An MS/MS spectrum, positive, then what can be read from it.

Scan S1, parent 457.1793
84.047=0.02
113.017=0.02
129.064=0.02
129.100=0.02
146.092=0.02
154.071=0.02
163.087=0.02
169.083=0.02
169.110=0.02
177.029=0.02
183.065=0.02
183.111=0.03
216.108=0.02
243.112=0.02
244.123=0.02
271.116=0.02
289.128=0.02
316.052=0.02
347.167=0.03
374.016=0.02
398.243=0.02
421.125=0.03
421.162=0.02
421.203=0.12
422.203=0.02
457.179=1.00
Losses from the precursor: HCl to 421.203, 2 H2O to 421.162. It comes off at 3.2 min.

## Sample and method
Species: Mus musculus
Acquired on: maXis 4G
Sample: extract: methanol-water (7:3); material: blood; treatment: glycocholic acid gavage
Title: Bile acids gavage experiment
Tags: bile acids, mice
